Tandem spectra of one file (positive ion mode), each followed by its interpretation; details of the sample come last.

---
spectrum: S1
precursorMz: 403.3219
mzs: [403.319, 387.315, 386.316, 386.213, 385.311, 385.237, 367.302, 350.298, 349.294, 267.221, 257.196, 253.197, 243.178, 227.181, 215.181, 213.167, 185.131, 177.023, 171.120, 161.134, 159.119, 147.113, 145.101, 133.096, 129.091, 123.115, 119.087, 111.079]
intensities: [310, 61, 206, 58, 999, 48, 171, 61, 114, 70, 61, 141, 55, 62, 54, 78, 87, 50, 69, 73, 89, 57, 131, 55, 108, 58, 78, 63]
Losses from the precursor: H2O to 385.311, 2 H2O to 367.302. The ion is C26H43O3+. A better scan would help confirm this. Estimated probability 0.96. RT = 266 s

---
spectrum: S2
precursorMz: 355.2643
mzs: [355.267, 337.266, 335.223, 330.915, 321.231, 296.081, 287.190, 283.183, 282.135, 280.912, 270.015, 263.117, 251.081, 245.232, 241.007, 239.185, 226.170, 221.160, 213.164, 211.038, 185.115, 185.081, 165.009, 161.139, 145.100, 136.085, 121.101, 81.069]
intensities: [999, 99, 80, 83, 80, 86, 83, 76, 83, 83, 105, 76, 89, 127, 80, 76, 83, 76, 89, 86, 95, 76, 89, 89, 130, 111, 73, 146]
Peaks explained: 213.164 C16H21+, 121.101 C9H13+, 81.069 C6H9+. Tentative composition C24H35O2+. RT = 251 s

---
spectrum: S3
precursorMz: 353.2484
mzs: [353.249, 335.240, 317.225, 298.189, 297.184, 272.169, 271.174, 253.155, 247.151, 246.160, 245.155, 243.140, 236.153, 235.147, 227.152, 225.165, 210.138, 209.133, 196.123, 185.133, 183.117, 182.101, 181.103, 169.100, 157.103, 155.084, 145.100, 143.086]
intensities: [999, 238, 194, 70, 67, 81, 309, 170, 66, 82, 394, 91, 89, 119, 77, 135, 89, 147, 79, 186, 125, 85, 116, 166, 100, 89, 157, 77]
Losses from the precursor: C4H8 to 297.184. Fragment formulas: 317.225 C24H29+, 245.155 C16H21O2+, 185.133 C14H17+, 169.100 C13H13+. The ion is C24H33O2+. Possibly formed in the source. RT = 253 s

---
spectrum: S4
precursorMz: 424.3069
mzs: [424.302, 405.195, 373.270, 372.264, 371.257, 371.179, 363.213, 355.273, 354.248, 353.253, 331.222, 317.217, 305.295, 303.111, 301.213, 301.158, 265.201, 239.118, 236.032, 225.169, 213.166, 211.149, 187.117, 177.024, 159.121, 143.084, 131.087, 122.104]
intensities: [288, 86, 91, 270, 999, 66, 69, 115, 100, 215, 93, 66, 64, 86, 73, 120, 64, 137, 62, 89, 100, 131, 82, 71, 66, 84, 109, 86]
Main product ions: 371.257 C24H35O3+, 211.149 C16H19+, 131.087 C10H11+. Ion C24H42NO5+, likely [M+NH4]+ of C24H38O5; structure open. Class: Steroids and steroid derivatives. Estimated probability 0.80. RT = 270 s.
Ranked candidates for C24H38O5 [M+NH4]+: 3-alpha-7-beta-12-keto, CC(CCC(=O)O)C1CCC2C3C(O)CC4CC(O)CCC4(C)C3CC(=O)C12C 26% | 7-Ketodeoxycholic acid, CC(CCC(=O)O)C1CCC2C3C(=O)CC4CC(O)CCC4(C)C3CC(O)C12C 16% | 3-Dehydrocholic acid, CC(CCC(=O)O)C1CCC2C3C(O)CC4CC(=O)CCC4(C)C3CC(O)C12C 6% | not listed 52%

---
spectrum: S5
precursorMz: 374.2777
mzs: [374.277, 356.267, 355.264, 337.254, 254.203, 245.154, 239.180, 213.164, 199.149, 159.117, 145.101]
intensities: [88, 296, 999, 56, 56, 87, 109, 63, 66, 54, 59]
Tentative formulas, best first: C22H36N3O2+ (87% of fragment height). The first would be C22H35N3O2 as [M+H]+. Under C22H36N3O2+: peaks explained: 245.154 C16H21O2+, 239.180 C18H23+, 213.164 C16H21+, 199.149 C15H19+, 159.117 C12H15+, 145.101 C11H13+. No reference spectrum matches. RT = 271 s

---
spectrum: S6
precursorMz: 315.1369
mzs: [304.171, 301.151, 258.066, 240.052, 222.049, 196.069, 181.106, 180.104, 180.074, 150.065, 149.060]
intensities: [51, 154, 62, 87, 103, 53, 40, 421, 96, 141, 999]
Ion C17H19N2O4+, likely [M+H]+ of C17H18N2O4; structure open. A better scan would help confirm this. Estimated probability 0.72. RT = 279 s

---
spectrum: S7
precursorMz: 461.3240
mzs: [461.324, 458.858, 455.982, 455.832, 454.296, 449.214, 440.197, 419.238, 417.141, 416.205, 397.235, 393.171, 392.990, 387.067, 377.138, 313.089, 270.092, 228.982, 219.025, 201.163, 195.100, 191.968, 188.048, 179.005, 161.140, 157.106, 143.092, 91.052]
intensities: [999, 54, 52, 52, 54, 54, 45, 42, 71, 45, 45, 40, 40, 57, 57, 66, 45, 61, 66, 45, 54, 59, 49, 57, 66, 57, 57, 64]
Tentative composition C28H45O5+. A better scan would help confirm this. RT = 266 s

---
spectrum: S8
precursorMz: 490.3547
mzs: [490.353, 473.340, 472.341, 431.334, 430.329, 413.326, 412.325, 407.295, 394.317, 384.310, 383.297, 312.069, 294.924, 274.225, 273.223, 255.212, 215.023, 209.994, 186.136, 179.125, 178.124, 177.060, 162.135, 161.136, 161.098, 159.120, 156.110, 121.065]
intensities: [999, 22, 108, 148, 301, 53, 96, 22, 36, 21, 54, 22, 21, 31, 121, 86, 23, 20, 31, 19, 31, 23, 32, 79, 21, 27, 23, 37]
The ion is C29H48NO5+. A better scan would help confirm this. Estimated probability 0.93. RT = 245 s

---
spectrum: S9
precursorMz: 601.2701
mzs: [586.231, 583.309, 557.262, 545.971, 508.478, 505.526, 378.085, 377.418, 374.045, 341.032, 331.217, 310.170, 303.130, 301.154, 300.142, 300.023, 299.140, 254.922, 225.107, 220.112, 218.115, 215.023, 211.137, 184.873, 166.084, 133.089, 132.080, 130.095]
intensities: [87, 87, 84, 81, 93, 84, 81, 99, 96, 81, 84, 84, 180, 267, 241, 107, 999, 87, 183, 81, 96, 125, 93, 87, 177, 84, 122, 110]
Tentative composition C33H37N4O7+. A better scan would help confirm this. Estimated probability 0.72. RT = 268 s

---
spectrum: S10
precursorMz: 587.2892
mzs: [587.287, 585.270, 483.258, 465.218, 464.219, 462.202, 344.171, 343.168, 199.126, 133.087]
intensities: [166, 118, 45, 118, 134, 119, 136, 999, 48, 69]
Tentative composition C33H39N4O6+. Estimated probability 0.53. RT = 250 s

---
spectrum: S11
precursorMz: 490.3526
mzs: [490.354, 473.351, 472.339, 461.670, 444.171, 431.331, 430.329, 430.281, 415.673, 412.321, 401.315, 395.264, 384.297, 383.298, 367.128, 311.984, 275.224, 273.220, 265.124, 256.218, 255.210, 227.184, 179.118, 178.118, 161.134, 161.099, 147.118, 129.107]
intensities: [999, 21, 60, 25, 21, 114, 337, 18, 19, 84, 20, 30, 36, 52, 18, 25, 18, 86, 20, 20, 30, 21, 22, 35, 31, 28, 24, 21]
Losses from the precursor: C2H4O2 to 430.329. The ion is C29H48NO5+. A better scan would help confirm this. Estimated probability 0.93. RT = 244 s

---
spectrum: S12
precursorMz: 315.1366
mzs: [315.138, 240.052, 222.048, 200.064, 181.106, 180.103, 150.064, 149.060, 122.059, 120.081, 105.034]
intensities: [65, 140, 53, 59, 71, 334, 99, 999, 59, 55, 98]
Tentative composition C17H19N2O4+. A better scan would help confirm this. Estimated probability 0.73. RT = 278 s

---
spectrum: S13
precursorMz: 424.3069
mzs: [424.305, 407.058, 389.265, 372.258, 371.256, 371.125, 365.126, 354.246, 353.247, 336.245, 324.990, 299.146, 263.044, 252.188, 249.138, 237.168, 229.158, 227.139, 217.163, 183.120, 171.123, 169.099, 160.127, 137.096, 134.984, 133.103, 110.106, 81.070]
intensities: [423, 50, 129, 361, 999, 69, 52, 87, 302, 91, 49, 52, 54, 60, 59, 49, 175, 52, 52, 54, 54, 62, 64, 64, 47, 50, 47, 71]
Fragment formulas: 371.256 C24H35O3+, 353.247 C24H33O2+, 229.158 C16H21O+, 81.070 C6H9+. [M+NH4]+ of C24H38O5; a weak lead is 3-alpha-7-beta-12-keto, CC(CCC(=O)O)C1CCC2C3C(O)CC4CC(O)CCC4(C)C3CC(=O)C12C or something close to it. Class: Steroids and steroid derivatives. Estimated probability 0.56. RT = 269 s.
Ranked candidates for C24H38O5 [M+NH4]+: 3-alpha-7-beta-12-keto, CC(CCC(=O)O)C1CCC2C3C(O)CC4CC(O)CCC4(C)C3CC(=O)C12C 26% | 7-Ketodeoxycholic acid, CC(CCC(=O)O)C1CCC2C3C(=O)CC4CC(O)CCC4(C)C3CC(O)C12C 15% | 3beta,7alpha,12alpha-Trihydroxychol-5-en-24-oic Acid, CC(CCC(=O)O)C1CCC2C3C(O)C=C4CC(O)CCC4(C)C3CC(O)C12C 4% | not listed 55%

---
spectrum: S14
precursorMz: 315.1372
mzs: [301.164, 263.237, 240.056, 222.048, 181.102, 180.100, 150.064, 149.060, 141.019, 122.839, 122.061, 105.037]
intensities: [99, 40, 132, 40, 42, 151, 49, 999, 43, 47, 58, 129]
Tentative formulas, best first: C14H23N2O4S+ (62% of fragment height). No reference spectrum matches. RT = 281 s

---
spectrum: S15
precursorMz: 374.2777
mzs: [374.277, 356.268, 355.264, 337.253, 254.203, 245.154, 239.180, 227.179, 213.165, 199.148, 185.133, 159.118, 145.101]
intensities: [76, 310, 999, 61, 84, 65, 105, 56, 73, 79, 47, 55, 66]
Tentative formulas, best first: C22H36N3O2+ (97% of fragment height). The first would be C22H35N3O2 as [M+H]+. Under C22H36N3O2+: assigned ions: 239.180 C18H23+, 213.165 C16H21+, 199.148 C15H19+, 145.101 C11H13+. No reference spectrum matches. RT = 272 s

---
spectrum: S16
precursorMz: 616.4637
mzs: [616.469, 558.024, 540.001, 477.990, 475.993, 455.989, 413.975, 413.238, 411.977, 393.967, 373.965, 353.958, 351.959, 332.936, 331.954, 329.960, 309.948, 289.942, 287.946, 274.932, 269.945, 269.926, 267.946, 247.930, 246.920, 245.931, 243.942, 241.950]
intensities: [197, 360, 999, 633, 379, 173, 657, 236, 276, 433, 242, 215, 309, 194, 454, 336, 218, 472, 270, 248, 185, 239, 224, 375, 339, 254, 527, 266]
Tentative composition C30H66NO11+. A better scan would help confirm this. Some main peaks are unassigned, so the spectrum may be mixed. RT = 289 s

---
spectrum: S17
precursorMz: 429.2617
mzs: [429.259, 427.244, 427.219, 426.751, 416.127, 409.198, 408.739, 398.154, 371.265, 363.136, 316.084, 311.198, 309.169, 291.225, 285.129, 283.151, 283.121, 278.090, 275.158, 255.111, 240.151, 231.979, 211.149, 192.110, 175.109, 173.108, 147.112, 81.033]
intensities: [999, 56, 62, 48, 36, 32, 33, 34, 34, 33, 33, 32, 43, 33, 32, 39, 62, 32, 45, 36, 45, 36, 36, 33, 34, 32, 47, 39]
Tentative composition C24H38NaO5+. A better scan would help confirm this. RT = 252 s

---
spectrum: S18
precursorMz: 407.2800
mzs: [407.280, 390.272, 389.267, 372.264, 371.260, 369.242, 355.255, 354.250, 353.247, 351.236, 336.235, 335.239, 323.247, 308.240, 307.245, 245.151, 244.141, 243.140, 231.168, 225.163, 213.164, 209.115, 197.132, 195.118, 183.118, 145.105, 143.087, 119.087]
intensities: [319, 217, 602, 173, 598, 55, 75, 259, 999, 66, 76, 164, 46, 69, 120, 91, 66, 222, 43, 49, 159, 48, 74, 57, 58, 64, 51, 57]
Losses from the precursor: 2 H2O to 371.260, 3 H2O to 353.247. Fragment formulas: 389.267 C24H37O4+, 353.247 C24H33O2+. Tentatively 3-alpha-7-beta-12-keto, CC(CCC(=O)O)C1CCC2C3C(O)CC4CC(O)CCC4(C)C3CC(=O)C12C (C24H38O5, [M+H]+). Class: Steroids and steroid derivatives. Estimated probability 0.56. RT = 255 s.
Ranked candidates for C24H38O5 [M+H]+: 3-alpha-7-beta-12-keto, CC(CCC(=O)O)C1CCC2C3C(O)CC4CC(O)CCC4(C)C3CC(=O)C12C 56% | 3alpha,12beta-Dihydroxy-11-oxo-5beta-cholan-24-oic Acid, CC(CCC(=O)O)C1CCC2C3CCC4CC(O)CCC4(C)C3C(=O)C(O)C12C 5% | CC(CCC(=O)O)C1CC(=O)C2C3CCC4CC(O)CCC4(C)C3CC(O)C12C 4% | not listed 35%

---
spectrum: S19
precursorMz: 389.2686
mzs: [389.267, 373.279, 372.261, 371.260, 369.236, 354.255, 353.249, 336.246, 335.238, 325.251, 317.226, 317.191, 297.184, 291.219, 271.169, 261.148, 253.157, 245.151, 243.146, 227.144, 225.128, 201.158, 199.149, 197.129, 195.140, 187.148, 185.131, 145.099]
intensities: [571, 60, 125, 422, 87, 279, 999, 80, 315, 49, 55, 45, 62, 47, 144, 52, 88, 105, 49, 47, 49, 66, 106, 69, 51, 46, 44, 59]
Losses from the precursor: H2O to 371.260, 2 H2O to 353.249, 3 H2O to 335.238. Fragments: 371.260 C24H35O3+, 353.249 C24H33O2+, 335.238 C24H31O+, 317.226 C24H29+, 271.169 C18H23O2+, 199.149 C15H19+. Tentatively 7-Ketodeoxycholic acid, CC(CCC(=O)O)C1CCC2C3C(=O)CC4CC(O)CCC4(C)C3CC(O)C12C (C24H38O5, [M+H-H2O]+). Class: Steroids and steroid derivatives. Estimated probability 0.68. RT = 252 s.
Ranked candidates: 7-Ketodeoxycholic acid, CC(CCC(=O)O)C1CCC2C3C(=O)CC4CC(O)CCC4(C)C3CC(O)C12C as [M+H-H2O]+ 68% | CC(CCC(=O)O)C1CCC2C3=CCC4CC(O)CCC4(C)C3=CC(O)C21C as [M+H]+ 4% | not listed 28%

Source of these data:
Sample origin: Homo sapiens
Acquired on: impact
Preparation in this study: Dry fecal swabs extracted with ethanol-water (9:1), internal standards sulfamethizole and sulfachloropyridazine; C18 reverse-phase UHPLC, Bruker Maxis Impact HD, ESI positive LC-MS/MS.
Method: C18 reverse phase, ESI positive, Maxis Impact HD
Clinical group: healthy
Time: day 18
Extract: ethanol-water (9:1)
Material: feces
Dataset: Malawi Legume Study
